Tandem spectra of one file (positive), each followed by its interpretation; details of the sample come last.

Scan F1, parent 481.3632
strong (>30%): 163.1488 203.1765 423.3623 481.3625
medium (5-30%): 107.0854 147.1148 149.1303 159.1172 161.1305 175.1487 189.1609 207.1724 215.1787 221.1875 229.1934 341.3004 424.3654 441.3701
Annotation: C30H50NaO3+; most likely C30H50O3 as [M+Na]+. No structure assigned. Estimated probability 0.78. RT = 565 s.
Assigned peaks: 481.3625: C30H50NaO3+ precursor | 424.3654: C28H49NaO+• | 423.3623: C30H47O+ (loss of H3NaO2) | 229.1934: C17H25+ | 221.1875: C13H26NaO+ | 215.1787: C16H23+ | 207.1724: C14H23O+ | 107.0854: C8H11+

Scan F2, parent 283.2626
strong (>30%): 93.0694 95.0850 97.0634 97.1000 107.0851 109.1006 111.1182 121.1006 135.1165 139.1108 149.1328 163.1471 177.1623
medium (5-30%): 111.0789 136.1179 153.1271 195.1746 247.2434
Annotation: Tentative composition C18H35O2+. A better scan would help confirm this. Estimated probability 0.76. RT = 578 s.
Assigned peaks: 153.1271: C10H17O+ | 149.1328: C11H17+ | 139.1108: C9H15O+ | 135.1165: C10H15+ | 121.1006: C9H13+ | 109.1006: C8H13+ | 107.0851: C8H11+ | 97.1000: C7H13+ | 97.0634: C6H9O+ | 95.0850: C7H11+ | 93.0694: C7H9+
Ranked candidates for C18H34O2 [M+H]+: 11E-Hexadecenyl acetate, CCCCC=CCCCCCCCCCCOC(C)=O 11% | 9E-hexadecenyl acetate, CCCCCCC=CCCCCCCCCOC(C)=O 7% | CC(CCCC(C)(C)O)C1CCC2C(O)CCCC12C 4% | something else 78%

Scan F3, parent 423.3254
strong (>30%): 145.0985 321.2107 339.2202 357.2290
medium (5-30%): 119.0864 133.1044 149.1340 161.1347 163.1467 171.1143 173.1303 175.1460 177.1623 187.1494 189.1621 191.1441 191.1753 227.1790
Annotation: Tentative composition C29H43O2+. Some main peaks are unassigned, so the spectrum may be mixed. RT = 583 s

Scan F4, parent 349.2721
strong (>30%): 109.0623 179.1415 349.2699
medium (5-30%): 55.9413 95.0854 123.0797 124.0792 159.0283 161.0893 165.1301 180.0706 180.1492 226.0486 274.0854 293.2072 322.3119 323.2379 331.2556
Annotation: The ion is C22H37O3+. Some main peaks are unassigned, so the spectrum may be mixed. RT = 589 s

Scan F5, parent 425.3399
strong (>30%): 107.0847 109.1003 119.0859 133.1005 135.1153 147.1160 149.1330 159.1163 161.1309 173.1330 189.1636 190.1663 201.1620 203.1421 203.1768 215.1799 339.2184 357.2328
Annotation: The ion is C29H45O2+. RT = 592 s

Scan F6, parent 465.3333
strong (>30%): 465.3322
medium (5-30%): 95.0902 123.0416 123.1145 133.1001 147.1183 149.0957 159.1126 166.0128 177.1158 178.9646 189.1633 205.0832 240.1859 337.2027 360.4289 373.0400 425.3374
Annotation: The ion is C29H46NaO3+. Another ion of the same compound would help confirm this. RT = 594 s

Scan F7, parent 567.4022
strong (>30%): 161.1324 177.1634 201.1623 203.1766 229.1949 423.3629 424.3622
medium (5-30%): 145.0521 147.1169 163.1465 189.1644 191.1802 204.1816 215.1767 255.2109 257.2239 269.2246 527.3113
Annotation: The ion is C36H55O5+. A better scan would help confirm this. RT = 607 s

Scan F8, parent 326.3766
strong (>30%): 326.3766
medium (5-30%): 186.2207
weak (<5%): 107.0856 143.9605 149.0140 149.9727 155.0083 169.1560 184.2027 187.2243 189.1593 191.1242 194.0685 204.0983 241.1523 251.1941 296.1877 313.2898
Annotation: Tentatively Didecyl-dimethylammonium, CCCCCCCCCC[N+](C)(C)CCCCCCCCCC or a related isomer (C22H48N, [M]+). Likely class: Organonitrogen compounds. Estimated probability 0.56. RT = 609 s.
Assigned peaks: 326.3766: C22H48N+ precursor | 186.2207: C12H28N+
Ranked candidates for C22H48N [M]+: Didecyl-dimethylammonium, CCCCCCCCCC[N+](C)(C)CCCCCCCCCC 56% | something else 44%

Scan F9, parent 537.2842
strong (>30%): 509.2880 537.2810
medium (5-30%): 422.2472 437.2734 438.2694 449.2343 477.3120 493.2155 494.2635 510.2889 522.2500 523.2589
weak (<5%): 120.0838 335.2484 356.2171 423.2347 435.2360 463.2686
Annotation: Precursor loses CO to 509.2880. Formula: undetermined. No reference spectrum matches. RT = 610 s

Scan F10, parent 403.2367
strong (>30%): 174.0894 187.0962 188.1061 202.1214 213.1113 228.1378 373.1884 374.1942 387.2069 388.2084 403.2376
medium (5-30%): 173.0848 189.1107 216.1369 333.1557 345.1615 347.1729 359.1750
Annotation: Precursor loses C4H8 to 347.1729. Formula: undetermined. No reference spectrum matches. RT = 611 s

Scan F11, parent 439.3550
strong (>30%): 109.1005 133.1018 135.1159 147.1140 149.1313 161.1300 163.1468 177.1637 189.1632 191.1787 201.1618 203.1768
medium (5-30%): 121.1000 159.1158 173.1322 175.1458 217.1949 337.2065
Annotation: The ion is C30H47O2+. Likely class: Prenol lipids. Estimated probability 1.00. RT = 614 s.
Assigned peaks: 217.1949: C16H25+ | 201.1618: C15H21+ | 191.1787: C14H23+ | 189.1632: C14H21+ | 177.1637: C13H21+ | 173.1322: C13H17+ | 163.1468: C12H19+ | 159.1158: C12H15+ | 149.1313: C11H17+ | 135.1159: C10H15+ | 121.1000: C9H13+ | 109.1005: C8H13+
Ranked candidates for C30H48O3 [M+H-H2O]+: Oleanolic acid, CC1(C)CCC2(C(=O)O)CCC3(C)C(=CCC4C5(C)CCC(O)C(C)(C)C5CCC43C)C2C1 7% | Dulcioic acid, CC1C(C(=O)O)CCC2(C)CCC3(C)C(=CCC4C5(C)CCC(O)C(C)(C)C5CCC43C)C12 4% | something else 89%

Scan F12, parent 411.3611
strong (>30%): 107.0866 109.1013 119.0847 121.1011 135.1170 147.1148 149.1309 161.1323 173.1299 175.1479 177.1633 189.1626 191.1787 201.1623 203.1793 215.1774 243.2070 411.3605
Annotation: C29H47O+; most likely C29H46O as [M+H]+. No structure assigned. Estimated probability 0.82. RT = 627 s.
Assigned peaks: 411.3605: C29H47O+ precursor | 215.1774: C16H23+ | 203.1793: C15H23+ | 201.1623: C15H21+ | 191.1787: C14H23+ | 189.1626: C14H21+ | 177.1633: C13H21+ | 175.1479: C13H19+ | 161.1323: C12H17+ | 149.1309: C11H17+ | 135.1170: C10H15+ | 121.1011: C9H13+ | 119.0847: C9H11+ | 109.1013: C8H13+
Ranked candidates for C29H46O [M+H]+: CC1(C)CCC2CCC3(C)C(=CCC4C5(C)CCC(=O)C(C)(C)C5CCC43C)C2C1 29% | CC1CCC2(C)CCC3(C)C(=CCC4C5(C)CCC(=O)C(C)C5CCC43C)C2C1C 3% | something else 68%

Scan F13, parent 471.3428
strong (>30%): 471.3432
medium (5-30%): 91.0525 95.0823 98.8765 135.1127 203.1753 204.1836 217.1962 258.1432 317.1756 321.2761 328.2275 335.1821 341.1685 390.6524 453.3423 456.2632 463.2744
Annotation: Tentative composition C28H48NaO4+. RT = 627 s

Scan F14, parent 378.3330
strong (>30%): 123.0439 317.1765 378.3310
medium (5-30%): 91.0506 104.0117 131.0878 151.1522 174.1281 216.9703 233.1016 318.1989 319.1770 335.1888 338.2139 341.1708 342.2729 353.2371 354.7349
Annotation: Small ions: 123.0439 C7H7O2+. Formula: undetermined. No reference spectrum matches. RT = 630 s

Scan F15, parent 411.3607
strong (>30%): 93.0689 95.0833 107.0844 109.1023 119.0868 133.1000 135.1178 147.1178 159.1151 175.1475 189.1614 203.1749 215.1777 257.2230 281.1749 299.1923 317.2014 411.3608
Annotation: The ion is C29H47O+. RT = 638 s

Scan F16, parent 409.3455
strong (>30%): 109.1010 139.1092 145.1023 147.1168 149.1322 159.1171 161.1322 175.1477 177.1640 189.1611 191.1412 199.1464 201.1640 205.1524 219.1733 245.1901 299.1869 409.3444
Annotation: Tentative composition C29H45O+. Estimated probability 0.89. RT = 640 s.
Assigned peaks: 409.3444: C29H45O+ precursor | 245.1901: C17H25O+ | 219.1733: C15H23O+ | 199.1464: C15H19+ | 191.1412: C13H19O+ | 177.1640: C13H21+ | 175.1477: C13H19+ | 161.1322: C12H17+ | 159.1171: C12H15+ | 149.1322: C11H17+ | 147.1168: C11H15+ | 109.1010: C8H13+

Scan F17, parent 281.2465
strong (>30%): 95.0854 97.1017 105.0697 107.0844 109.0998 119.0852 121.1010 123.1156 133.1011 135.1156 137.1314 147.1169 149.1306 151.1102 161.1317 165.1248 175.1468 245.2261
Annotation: The ion is C18H33O2+. A better scan would help confirm this. Estimated probability 0.98. RT = 655 s.
Assigned peaks: 245.2261: C18H29+ (loss of 2 H2O) | 151.1102: C10H15O+ | 147.1169: C11H15+ | 137.1314: C10H17+ | 135.1156: C10H15+ | 133.1011: C10H13+ | 123.1156: C9H15+ | 121.1010: C9H13+ | 119.0852: C9H11+ | 109.0998: C8H13+ | 107.0844: C8H11+ | 105.0697: C8H9+ | 97.1017: C7H13+ | 95.0854: C7H11+

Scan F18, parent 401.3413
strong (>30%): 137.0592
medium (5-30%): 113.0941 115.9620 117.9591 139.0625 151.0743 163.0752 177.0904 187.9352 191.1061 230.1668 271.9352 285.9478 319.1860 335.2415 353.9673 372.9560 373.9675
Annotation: Tentative composition C27H45O2+. Estimated probability 0.80. RT = 683 s.
Assigned peaks: 191.1061: C12H15O2+ | 177.0904: C11H13O2+ | 163.0752: C10H11O2+ | 151.0743: C9H11O2+ | 137.0592: C8H9O2+
Ranked candidates for C27H44O2 [M+H]+: CC(C)=CCCC(C)CCCC(C)CCCC1(C)CCc2cc(O)cc(C)c2O1 10% | CC(=CCCC(C)CCCC1(C)CCc2cc(O)cc(C)c2O1)CCCC(C)C 4% | something else 86%

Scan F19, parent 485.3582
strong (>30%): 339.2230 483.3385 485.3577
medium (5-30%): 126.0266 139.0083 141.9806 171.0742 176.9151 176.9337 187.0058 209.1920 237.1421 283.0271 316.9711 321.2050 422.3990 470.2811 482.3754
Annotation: Formula: undetermined. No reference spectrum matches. RT = 694 s

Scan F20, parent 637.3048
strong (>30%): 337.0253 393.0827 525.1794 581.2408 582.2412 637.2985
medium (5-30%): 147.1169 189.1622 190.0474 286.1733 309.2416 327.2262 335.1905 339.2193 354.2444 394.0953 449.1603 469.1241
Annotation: Precursor loses C4H8 to 581.2408. Small ions: 147.1169 C11H15+. Formula: undetermined. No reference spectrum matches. RT = 706 s

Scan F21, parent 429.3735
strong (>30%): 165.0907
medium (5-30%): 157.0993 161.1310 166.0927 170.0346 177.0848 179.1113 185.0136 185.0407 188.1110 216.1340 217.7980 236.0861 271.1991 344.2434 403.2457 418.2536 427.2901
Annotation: Tentative composition C29H49O2+. A better scan would help confirm this. Estimated probability 0.79. RT = 727 s.
Assigned peaks: 165.0907: C10H13O2+ | 161.1310: C12H17+

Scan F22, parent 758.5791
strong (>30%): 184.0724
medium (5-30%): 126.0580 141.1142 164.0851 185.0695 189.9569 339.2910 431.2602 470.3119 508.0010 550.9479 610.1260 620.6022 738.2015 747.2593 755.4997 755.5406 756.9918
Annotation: Tentatively the lipid SM 36:4;O3 (C41H77N2O7P, [M+NH4]+). Estimated probability 0.58. RT = 800 s.
Assigned peaks: 470.3119: C24H45N3O4P+ | 185.0695: C11H9N2O+ | 184.0724: C5H15NO4P+

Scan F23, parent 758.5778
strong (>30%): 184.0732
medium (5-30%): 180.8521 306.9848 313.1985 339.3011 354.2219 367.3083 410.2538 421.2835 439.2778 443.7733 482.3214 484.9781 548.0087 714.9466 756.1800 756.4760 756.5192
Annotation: Formula candidates: C42H80NO10+ 0.14. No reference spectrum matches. RT = 804 s

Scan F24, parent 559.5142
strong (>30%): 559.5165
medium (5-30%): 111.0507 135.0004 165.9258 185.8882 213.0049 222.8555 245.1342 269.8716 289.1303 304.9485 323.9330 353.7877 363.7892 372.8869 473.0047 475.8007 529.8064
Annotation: The ion is C34H68N2NaO2+. Another ion of the same compound would help confirm this. RT = 838 s

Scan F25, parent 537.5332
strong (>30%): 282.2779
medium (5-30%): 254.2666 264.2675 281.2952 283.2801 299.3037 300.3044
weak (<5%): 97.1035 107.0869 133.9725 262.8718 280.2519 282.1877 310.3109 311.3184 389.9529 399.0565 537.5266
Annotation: C34H69N2O2+; most likely C34H68N2O2 as [M+H]+. No structure assigned. A better scan would help confirm this. Estimated probability 0.71. RT = 839 s.
Assigned peaks: 537.5266: C34H69N2O2+ precursor | 299.3037: C18H39N2O+ | 282.2779: C18H36NO+ | 281.2952: C18H37N2+ | 264.2675: C18H34N+
Ranked candidates for C34H68N2O2 [M+H]+: N-[2-(hexadecanoylamino)ethyl]hexadecanamide, CCCCCCCCCCCCCCCC(=O)NCCNC(=O)CCCCCCCCCCCCCCC 25% | 2-hexyl-N-[2-(2-hexyldecanoylamino)ethyl]decanamide, CCCCCCCCC(CCCCCC)C(=O)NCCNC(=O)C(CCCCCC)CCCCCCCC 3% | something else 72%

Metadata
Source: Mus musculus
Instrument: maXis
Preparation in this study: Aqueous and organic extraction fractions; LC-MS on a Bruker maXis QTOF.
Extract: aqueous
Material: stool
Title: Mouse dataset
